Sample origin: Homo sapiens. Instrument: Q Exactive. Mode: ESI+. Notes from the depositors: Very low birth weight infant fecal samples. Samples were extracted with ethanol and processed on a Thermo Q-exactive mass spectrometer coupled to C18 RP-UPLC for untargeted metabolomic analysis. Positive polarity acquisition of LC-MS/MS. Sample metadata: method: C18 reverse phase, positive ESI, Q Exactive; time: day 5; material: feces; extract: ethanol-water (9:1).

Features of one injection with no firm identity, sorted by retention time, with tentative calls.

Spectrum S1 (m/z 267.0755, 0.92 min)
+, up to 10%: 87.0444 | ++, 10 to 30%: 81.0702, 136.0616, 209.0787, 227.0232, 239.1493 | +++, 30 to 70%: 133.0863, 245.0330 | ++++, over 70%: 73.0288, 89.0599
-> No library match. No confident formula. Low-mass fragments fit 133.0863 C6H13O3+, 89.0599 C4H9O2+, 87.0444 C4H7O2+, 81.0702 C6H9+, 73.0288 C3H5O2+. Often a marker: 133.0863 (polyethylene glycol unit), 89.0599 (polyethylene glycol unit); isomers are possible.

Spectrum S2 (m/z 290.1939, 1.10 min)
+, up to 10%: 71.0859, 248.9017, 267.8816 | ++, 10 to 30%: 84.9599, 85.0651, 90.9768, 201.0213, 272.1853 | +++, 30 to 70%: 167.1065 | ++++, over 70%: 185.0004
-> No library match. No confident formula. Low-mass fragments fit 71.0859 C5H11+.

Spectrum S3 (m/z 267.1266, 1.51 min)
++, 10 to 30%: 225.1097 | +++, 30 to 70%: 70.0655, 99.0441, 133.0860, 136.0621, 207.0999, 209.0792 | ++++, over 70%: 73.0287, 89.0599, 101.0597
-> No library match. No confident formula. Low-mass fragments fit 89.0599 C4H9O2+, 73.0287 C3H5O2+, 70.0655 C4H8N+. Often a marker: 89.0599 (polyethylene glycol unit), 70.0655 (proline immonium); isomers are possible.

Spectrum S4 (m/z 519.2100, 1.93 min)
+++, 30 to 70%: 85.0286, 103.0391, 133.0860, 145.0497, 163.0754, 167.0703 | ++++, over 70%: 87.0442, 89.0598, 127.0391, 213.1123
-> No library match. No confident formula. Low-mass fragments fit 103.0391 C4H7O3+, 89.0598 C4H9O2+, 87.0442 C4H7O2+, 85.0286 C4H5O2+. Often a marker: 89.0598 (polyethylene glycol unit); isomers are possible.

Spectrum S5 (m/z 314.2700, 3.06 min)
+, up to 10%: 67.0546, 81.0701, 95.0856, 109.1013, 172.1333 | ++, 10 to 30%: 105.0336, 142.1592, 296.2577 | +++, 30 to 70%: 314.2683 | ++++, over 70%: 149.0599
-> Main product ions: 296.2577 C18H34NO2+, 172.1333 C9H18NO2+, 105.0336 C7H5O+, 81.0701 C6H9+. Composition C18H36NO3+; not identified further.

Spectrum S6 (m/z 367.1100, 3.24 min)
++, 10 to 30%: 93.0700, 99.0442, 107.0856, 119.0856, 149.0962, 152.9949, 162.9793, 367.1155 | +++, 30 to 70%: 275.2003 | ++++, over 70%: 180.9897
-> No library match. No confident formula. Low-mass fragments fit 119.0856 C9H11+, 107.0856 C8H11+, 93.0700 C7H9+.

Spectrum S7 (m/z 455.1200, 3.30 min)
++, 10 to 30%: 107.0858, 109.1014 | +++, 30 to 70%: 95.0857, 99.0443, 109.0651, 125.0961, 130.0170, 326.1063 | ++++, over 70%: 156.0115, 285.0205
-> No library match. No confident formula. Low-mass fragments fit 109.1014 C8H13+, 107.0858 C8H11+, 95.0857 C7H11+.

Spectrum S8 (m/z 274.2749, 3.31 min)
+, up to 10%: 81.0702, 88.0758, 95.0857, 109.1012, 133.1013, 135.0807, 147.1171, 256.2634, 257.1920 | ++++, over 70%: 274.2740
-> Fragments: 256.2634 C16H34NO+, 95.0857 C7H11+, 88.0758 C4H10NO+, 81.0702 C6H9+. Tentative composition C16H36NO2+.

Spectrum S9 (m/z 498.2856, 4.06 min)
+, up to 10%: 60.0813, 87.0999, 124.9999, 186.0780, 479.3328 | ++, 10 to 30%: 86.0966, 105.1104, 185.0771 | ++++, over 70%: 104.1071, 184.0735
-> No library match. No confident formula. Low-mass fragments fit 104.1071 C5H14NO+, 86.0966 C5H12N+, 60.0813 C3H10N+. Often a marker: 104.1071 (choline); isomers are possible.

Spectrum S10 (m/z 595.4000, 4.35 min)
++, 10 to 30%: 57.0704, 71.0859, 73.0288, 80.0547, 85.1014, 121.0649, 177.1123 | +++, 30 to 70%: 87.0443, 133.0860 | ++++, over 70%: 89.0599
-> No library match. No confident formula. Low-mass fragments fit 89.0599 C4H9O2+, 87.0443 C4H7O2+, 85.1014 C6H13+, 73.0288 C3H5O2+, 71.0859 C5H11+. Often a marker: 89.0599 (polyethylene glycol unit); isomers are possible.

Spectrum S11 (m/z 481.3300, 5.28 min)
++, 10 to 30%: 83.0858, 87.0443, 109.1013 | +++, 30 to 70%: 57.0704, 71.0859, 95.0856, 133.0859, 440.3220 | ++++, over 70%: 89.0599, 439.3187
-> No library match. Tentative formulas, best first: C26H45N2O6+ 0.08. Mass differences fit C2H2O to 439.3187. Low-mass fragments fit 109.1013 C8H13+, 95.0856 C7H11+, 89.0599 C4H9O2+, 71.0859 C5H11+, 57.0704 C4H9+. Often a marker: 89.0599 (polyethylene glycol unit); isomers are possible.

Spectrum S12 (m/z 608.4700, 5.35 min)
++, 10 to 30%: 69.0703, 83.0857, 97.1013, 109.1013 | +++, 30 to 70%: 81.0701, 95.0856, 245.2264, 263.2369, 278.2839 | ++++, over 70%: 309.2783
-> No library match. No confident formula. Low-mass fragments fit 109.1013 C8H13+, 95.0856 C7H11+, 83.0857 C6H11+, 81.0701 C6H9+, 69.0703 C5H9+.

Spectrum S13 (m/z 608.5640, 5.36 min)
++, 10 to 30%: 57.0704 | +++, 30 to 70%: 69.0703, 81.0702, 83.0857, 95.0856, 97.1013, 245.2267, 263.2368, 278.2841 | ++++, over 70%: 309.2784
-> Peaks explained: 309.2784 C20H37O2+, 278.2841 C19H36N+, 263.2368 C18H31O+. Tentative composition C38H74NO4+.

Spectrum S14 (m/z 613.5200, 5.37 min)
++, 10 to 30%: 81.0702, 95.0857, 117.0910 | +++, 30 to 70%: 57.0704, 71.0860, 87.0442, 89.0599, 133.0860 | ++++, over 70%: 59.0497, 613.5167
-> Likely formula C38H70O4 ([M+Na]+, ion C38H70NaO4+). This ion alone may not settle the call.

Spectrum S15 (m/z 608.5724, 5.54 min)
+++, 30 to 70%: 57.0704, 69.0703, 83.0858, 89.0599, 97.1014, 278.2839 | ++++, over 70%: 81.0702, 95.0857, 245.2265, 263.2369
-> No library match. No confident formula. Low-mass fragments fit 95.0857 C7H11+, 83.0858 C6H11+, 81.0702 C6H9+, 69.0703 C5H9+, 57.0704 C4H9+.
